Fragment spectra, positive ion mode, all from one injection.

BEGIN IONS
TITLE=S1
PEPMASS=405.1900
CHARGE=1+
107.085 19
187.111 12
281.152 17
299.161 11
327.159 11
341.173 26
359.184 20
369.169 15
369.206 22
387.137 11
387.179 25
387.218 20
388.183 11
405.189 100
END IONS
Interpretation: Ion formula probably C22H29O7+. Estimated probability 0.79. Eluted at 6.7 min.
Fragment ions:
- 107.085: C8H11+
- 187.111: C13H15O+
- 281.152: C19H21O2+ loss of C3H8O5
- 327.159: C20H23O4+ loss of C2H6O3
- 341.173: C21H25O4+ loss of CH2O2 + H2O
- 359.184: C21H27O5+ loss of CH2O2
- 369.169: C22H25O5+ loss of 2 H2O
- 387.179: C22H27O6+ loss of H2O
- 405.189: C22H29O7+ precursor

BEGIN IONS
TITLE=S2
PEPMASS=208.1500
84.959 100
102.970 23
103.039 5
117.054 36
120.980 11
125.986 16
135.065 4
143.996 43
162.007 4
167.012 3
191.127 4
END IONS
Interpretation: No formula scored well. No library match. Eluted at 6.9 min.

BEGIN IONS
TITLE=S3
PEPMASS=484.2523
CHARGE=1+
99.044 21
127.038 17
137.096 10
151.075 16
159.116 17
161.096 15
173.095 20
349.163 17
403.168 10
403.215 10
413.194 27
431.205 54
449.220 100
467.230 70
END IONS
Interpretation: Ion formula probably C24H38NO9+. Estimated probability 0.54. Eluted at 7.0 min.
Fragment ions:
- 99.044: C5H7O2+
- 127.038: C6H7O3+
- 137.096: C9H13O+
- 151.075: C9H11O2+
- 159.116: C12H15+
- 161.096: C11H13O+
- 173.095: C12H13O+
- 349.163: C19H25O6+ loss of C5H13NO3
- 413.194: C24H29O6+ loss of H9NO3
- 431.205: C24H31O7+ loss of 2 H2O + NH3

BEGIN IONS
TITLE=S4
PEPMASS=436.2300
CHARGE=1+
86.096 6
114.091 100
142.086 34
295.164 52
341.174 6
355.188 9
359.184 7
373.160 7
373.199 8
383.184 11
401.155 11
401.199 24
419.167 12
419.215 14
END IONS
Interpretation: Ion formula probably C23H34NO7+. A better scan would help confirm this. Estimated probability 0.70. Eluted at 7.1 min.
Fragment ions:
- 341.174: C21H25O4+ loss of C2H9NO3
- 355.188: C22H27O4+ loss of CH7NO3
- 359.184: C21H27O5+ loss of C2H7NO2
- 373.199: C22H29O5+ loss of CH5NO2
- 383.184: C23H27O5+ loss of 2 H2O + NH3

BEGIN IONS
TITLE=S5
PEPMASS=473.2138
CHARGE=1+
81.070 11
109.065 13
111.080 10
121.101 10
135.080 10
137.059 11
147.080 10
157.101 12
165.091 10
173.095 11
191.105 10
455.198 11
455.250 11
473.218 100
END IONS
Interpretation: Ion formula probably C26H33O8+. A better scan would help confirm this. Estimated probability 0.68. Eluted at 7.1 min.
Fragment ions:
- 81.070: C6H9+
- 109.065: C7H9O+
- 111.080: C7H11O+
- 121.101: C9H13+
- 135.080: C9H11O+
- 137.059: C8H9O2+
- 147.080: C10H11O+
- 157.101: C12H13+
- 165.091: C10H13O2+
- 173.095: C12H13O+
- 473.218: C26H33O8+ precursor

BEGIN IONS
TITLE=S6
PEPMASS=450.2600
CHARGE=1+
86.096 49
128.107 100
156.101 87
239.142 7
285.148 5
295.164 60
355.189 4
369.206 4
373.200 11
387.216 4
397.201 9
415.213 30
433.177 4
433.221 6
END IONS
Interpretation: By mass alone: 156.101 C8H14NO2+, 128.107 C7H14NO+, 86.096 C5H12N+. No formula scored well. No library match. Eluted at 7.2 min.

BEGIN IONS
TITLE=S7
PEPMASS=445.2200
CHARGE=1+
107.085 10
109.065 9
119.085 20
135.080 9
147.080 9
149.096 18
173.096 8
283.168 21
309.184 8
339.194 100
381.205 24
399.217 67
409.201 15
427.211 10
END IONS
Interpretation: Likely formula C25H32O7 ([M+H]+, ion C25H33O7+). Estimated probability 0.71. Eluted at 7.3 min.
Fragment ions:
- 107.085: C8H11+
- 109.065: C7H9O+
- 119.085: C9H11+
- 135.080: C9H11O+
- 147.080: C10H11O+
- 149.096: C10H13O+
- 173.096: C12H13O+
- 283.168: C19H23O2+ loss of C6H10O5
- 309.184: C21H25O2+ loss of C4H8O5
- 339.194: C22H27O3+ loss of C3H6O4
- 381.205: C24H29O4+ loss of CH2O2 + H2O
- 409.201: C25H29O5+ loss of 2 H2O
- 427.211: C25H31O6+ loss of H2O

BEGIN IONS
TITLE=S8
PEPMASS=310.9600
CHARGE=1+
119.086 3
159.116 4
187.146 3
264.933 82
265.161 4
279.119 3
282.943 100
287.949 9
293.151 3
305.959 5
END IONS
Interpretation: Reads as inorganic or metal-containing ion. Estimated probability 0.80. Eluted at 7.4 min.

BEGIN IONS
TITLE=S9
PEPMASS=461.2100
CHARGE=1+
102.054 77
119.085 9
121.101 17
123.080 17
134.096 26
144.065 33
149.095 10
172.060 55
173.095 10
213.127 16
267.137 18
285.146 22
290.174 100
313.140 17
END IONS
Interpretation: By mass alone: 149.095 C10H13O+, 144.065 C6H10NO3+, 134.096 C9H12N+, 123.080 C8H11O+, 121.101 C9H13+, 119.085 C9H11+, 102.054 C4H8NO2+. Formula candidates: C20H33N2O10+ (score 0.41, explains 89%). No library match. Eluted at 7.4 min.

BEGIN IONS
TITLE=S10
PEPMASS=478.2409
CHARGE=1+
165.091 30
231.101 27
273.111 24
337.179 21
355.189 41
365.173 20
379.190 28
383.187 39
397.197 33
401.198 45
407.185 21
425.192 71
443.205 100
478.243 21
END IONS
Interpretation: Likely formula C25H32O8 ([M+NH4]+, ion C25H36NO8+). Estimated probability 0.75. Eluted at 7.4 min.
Fragment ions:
- 165.091: C10H13O2+
- 231.101: C14H15O3+
- 273.111: C16H17O4+
- 337.179: C22H25O3+ loss of C3H11NO5
- 355.189: C22H27O4+ loss of C3H9NO4
- 365.173: C23H25O4+ loss of C2H11NO4
- 407.185: C25H27O5+ loss of H9NO3
- 443.205: C25H31O7+ loss of H2O + NH3
- 478.243: C25H36NO8+ precursor

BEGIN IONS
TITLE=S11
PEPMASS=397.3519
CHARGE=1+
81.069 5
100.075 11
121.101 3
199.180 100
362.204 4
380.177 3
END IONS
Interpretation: The ion at 199.180 would be the monomer if this is a proton-bound dimer. Formula candidates: C22H45N4O2+ (score 0.65, explains 69%). If right, neutral C22H44N4O2, [M+H]+. If C22H45N4O2+: fragments: 199.180 C11H23N2O+, 100.075 C5H10NO+, 81.069 C6H9+. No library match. Eluted at 7.5 min.

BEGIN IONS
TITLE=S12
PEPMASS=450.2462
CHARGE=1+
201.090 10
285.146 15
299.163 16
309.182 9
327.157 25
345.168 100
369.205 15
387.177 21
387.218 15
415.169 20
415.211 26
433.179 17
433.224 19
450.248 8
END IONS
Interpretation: Ion formula probably C24H36NO7+. Estimated probability 0.88. Eluted at 7.7 min.
Fragment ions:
- 201.090: C13H13O2+
- 299.163: C19H23O3+ loss of C5H13NO4
- 345.168: C20H25O5+ loss of C4H11NO2
- 369.205: C23H29O4+ loss of CH7NO3
- 415.211: C24H31O6+ loss of H2O + NH3
- 450.248: C24H36NO7+ precursor

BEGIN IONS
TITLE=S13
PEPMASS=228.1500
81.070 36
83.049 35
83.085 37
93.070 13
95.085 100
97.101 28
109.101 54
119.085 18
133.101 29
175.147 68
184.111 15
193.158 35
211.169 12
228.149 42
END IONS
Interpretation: By mass alone: 133.101 C10H13+, 119.085 C9H11+, 109.101 C8H13+, 97.101 C7H13+, 95.085 C7H11+, 93.070 C7H9+, 83.085 C6H11+, 81.070 C6H9+. No formula scored well. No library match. Eluted at 7.8 min.

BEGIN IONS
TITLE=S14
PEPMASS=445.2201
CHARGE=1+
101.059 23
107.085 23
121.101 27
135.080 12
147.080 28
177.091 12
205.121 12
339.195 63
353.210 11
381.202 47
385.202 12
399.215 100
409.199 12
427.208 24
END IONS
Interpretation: Precursor loses 2 H2O to 409.199, CH2O2 to 399.215. By mass alone: 135.080 C9H11O+, 121.101 C9H13+, 107.085 C8H11+, 101.059 C5H9O2+. No formula scored well. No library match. Eluted at 8.0 min.

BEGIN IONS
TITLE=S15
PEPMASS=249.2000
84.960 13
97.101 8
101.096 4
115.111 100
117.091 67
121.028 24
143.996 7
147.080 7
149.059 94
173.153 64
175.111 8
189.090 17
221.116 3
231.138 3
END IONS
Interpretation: By mass alone: 115.111 C7H15O+. No formula scored well. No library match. Eluted at 8.0 min.

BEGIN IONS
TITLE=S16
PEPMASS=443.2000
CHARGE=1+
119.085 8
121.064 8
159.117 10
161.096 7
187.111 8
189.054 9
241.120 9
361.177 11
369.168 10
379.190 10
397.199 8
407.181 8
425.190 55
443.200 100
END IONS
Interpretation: Precursor loses H2O to 425.190. By mass alone: 121.064 C8H9O+, 119.085 C9H11+. No formula scored well. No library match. Eluted at 8.1 min.

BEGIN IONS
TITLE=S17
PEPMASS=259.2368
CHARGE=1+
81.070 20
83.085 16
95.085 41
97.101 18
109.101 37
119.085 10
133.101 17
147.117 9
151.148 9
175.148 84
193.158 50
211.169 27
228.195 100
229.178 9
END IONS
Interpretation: Precursor loses CH5N to 228.195. By mass alone: 97.101 C7H13+, 83.085 C6H11+. Formula candidates: C14H31N2O2+ (score 0.12, explains 69%). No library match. Eluted at 8.2 min.

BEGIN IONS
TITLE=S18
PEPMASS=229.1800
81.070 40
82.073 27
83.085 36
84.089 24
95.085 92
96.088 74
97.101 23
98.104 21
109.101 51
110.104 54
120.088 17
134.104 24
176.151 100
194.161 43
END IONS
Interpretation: Likely formula C13H24O3 ([M+H]+, ion C13H25O3+). Much of the strong signal is not assigned to this ion. Eluted at 8.2 min.

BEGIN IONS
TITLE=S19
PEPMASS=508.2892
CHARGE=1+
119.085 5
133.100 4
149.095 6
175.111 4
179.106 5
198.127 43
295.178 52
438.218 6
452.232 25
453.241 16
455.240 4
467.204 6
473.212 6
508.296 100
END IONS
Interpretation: By mass alone: 133.100 C10H13+, 119.085 C9H11+. No formula scored well. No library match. Eluted at 8.5 min.

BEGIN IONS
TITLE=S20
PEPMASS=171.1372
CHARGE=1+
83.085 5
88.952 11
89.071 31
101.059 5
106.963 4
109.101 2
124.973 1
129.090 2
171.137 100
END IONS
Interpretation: Likely formula C10H18O2 ([M+H]+, ion C10H19O2+). Eluted at 8.6 min.

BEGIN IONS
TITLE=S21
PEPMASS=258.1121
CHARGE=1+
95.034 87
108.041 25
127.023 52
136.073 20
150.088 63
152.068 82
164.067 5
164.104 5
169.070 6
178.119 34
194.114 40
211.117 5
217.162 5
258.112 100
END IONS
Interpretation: Formula candidates: C10H21NNaO3S+ (score 0.11, explains 94%). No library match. Eluted at 8.7 min.

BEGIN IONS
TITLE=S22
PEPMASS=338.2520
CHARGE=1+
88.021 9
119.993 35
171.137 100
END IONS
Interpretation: Ion formula probably C16H36NO6+. Estimated probability 0.62. Eluted at 8.7 min.
Fragment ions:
- 171.137: C10H19O2+ loss of C6H17NO4
Possible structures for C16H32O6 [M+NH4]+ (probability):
- 2-[2-[2-(2-hydroxyethoxy)ethoxy]ethoxy]ethyl octanoate, CCCCCCCC(=O)OCCOCCOCCOCCO, p=0.14
- CCCCC(CC)C(=O)OCCOCCOCCOCCO, p=0.05
- something else, p=0.81

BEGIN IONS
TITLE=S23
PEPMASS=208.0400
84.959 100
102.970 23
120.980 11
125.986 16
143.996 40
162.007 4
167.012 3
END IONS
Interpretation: Reads as inorganic or metal-containing ion. Estimated probability 0.80. Eluted at 9.1 min.

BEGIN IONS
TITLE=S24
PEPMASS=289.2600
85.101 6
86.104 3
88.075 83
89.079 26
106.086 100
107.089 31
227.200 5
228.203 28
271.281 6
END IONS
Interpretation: By mass alone: 106.086 C4H12NO2+, 88.075 C4H10NO+, 85.101 C6H13+. No formula scored well. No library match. Eluted at 9.2 min.

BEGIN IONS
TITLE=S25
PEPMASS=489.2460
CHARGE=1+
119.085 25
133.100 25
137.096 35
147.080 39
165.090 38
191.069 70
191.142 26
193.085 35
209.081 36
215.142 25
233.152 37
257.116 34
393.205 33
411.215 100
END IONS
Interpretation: Ion formula probably C27H37O8+. Estimated probability 0.88. Eluted at 9.2 min.
Fragment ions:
- 119.085: C9H11+
- 133.100: C10H13+
- 137.096: C9H13O+
- 147.080: C10H11O+
- 165.090: C10H13O2+
- 191.069: C11H11O3+
- 191.142: C13H19O+
- 193.085: C11H13O3+
- 209.081: C11H13O4+
- 215.142: C15H19O+
- 233.152: C15H21O2+
- 257.116: C16H17O3+
- 393.205: C25H29O4+ loss of C2H8O4
- 411.215: C25H31O5+ loss of C2H6O3

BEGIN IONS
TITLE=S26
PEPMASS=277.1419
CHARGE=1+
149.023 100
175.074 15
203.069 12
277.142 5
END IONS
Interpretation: Likely formula C16H20O4 ([M+H]+, ion C16H21O4+). Estimated probability 0.70. Eluted at 9.2 min.
Fragment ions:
- 149.023: C8H5O3+ loss of C8H16O
- 175.074: C11H11O2+ loss of C5H10O2
- 203.069: C12H11O3+ loss of C4H10O
- 277.142: C16H21O4+ precursor

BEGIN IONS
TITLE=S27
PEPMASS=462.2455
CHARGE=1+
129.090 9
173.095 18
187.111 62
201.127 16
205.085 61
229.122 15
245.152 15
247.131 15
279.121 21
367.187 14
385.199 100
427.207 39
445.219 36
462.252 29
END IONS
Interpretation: Precursor loses NH3 to 445.219. By mass alone: 129.090 C7H13O2+. Formula candidates: C25H36NO7+ (score 0.44, explains 90%); C23H37NNaO7+ (score 0.09, explains 90%). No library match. Eluted at 9.3 min.

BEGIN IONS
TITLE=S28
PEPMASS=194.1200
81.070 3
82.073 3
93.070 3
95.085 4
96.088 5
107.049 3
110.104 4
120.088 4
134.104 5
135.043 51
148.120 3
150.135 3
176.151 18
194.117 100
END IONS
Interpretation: No formula scored well. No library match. Eluted at 9.3 min.

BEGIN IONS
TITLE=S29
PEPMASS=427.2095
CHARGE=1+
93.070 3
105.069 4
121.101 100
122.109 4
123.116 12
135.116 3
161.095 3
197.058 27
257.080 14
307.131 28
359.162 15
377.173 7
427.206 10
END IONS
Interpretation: Ion formula probably C25H31O6+. Estimated probability 0.63. Eluted at 9.6 min.
Fragment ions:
- 105.069: C8H9+
- 121.101: C9H13+
- 123.116: C9H15+
- 197.058: C13H9O2+
- 257.080: C15H13O4+ loss of C10H18O2
- 307.131: C20H19O3+ loss of C5H12O3
- 359.162: C24H23O3+ loss of CH8O3
- 377.173: C24H25O4+ loss of CH6O2
- 427.206: C25H31O6+ precursor

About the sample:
Source given for the study: environmental samples
Acquired on: Q Exactive
Setting: Amazon rain-forest soil
Method: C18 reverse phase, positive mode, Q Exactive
Extract: solid phase extraction (PPL), methanol
Material: soil dissolved organic matter
Title: Soil DOM
Accession: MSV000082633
